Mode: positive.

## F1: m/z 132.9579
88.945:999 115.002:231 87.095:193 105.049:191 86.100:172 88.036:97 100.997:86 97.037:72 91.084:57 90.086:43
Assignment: Reads as inorganic or metal-containing ion. A better scan would help confirm this. (p = 0.76). Elutes at 7.2 min.

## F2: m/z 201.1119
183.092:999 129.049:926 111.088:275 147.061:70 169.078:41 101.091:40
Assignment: Tentative composition C10H17O4+. A better scan would help confirm this. Some main peaks are unassigned, so the spectrum may be mixed. Elutes at 7.2 min.

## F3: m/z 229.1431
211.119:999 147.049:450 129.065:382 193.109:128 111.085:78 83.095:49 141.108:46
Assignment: Tentative composition C12H21O4+. A better scan would help confirm this. Some main peaks are unassigned, so the spectrum may be mixed. Elutes at 7.3 min.

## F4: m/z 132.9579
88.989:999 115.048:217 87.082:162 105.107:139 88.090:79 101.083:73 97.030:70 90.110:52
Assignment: Reads as inorganic or metal-containing ion. A better scan would help confirm this. (p = 0.73). Elutes at 7.2 min.

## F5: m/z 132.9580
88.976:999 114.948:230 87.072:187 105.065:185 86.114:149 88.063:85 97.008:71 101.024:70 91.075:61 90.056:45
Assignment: Reads as inorganic or metal-containing ion. A better scan would help confirm this. (p = 0.77). Elutes at 7.2 min.

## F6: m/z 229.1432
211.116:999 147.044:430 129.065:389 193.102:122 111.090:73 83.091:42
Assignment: Tentative composition C12H21O4+. A better scan would help confirm this. Some main peaks are unassigned, so the spectrum may be mixed. Elutes at 7.2 min.

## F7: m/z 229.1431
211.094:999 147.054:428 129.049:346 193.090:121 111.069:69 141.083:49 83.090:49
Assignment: Composition C12H21O4+; not identified further. A better scan would help confirm this. Some main peaks are unassigned, so the spectrum may be mixed. Elutes at 7.3 min.

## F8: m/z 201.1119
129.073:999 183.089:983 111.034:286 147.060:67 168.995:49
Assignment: Tentative composition C10H17O4+. A better scan would help confirm this. Some main peaks are unassigned, so the spectrum may be mixed. Elutes at 7.2 min.

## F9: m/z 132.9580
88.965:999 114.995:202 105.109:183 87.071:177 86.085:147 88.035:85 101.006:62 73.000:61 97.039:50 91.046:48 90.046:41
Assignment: Reads as inorganic or metal-containing ion. A better scan would help confirm this. (p = 0.77). Elutes at 7.2 min.

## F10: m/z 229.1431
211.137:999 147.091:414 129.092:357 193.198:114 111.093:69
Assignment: Tentative composition C12H21O4+. Elutes at 7.2 min.

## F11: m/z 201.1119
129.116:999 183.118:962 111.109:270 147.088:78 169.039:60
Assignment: Tentative composition C10H17O4+. A better scan would help confirm this. Some main peaks are unassigned, so the spectrum may be mixed. Elutes at 7.2 min.

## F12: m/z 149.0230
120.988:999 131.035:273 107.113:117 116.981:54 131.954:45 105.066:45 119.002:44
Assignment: Tentative composition C8H5O3+. A better scan would help confirm this. Some main peaks are unassigned, so the spectrum may be mixed. Elutes at 7.2 min.

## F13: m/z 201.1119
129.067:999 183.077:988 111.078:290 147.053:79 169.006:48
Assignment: Tentative composition C10H17O4+. A better scan would help confirm this. Some main peaks are unassigned, so the spectrum may be mixed. Elutes at 7.3 min.

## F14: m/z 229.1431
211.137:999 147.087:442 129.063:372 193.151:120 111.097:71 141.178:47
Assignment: Tentative composition C12H21O4+. A better scan would help confirm this. Some main peaks are unassigned, so the spectrum may be mixed. Elutes at 7.2 min.

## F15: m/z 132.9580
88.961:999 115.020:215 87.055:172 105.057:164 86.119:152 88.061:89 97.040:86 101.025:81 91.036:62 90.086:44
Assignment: Reads as inorganic or metal-containing ion. A better scan would help confirm this. (p = 0.74). Elutes at 7.3 min.

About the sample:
Species: Homo sapiens
Acquired on: LTQ Orbitrap Velos (Thermo Scientific)
Study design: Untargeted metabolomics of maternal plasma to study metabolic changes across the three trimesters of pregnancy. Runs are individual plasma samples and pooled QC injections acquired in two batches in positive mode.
Sample metadata: material: maternal plasma
Project: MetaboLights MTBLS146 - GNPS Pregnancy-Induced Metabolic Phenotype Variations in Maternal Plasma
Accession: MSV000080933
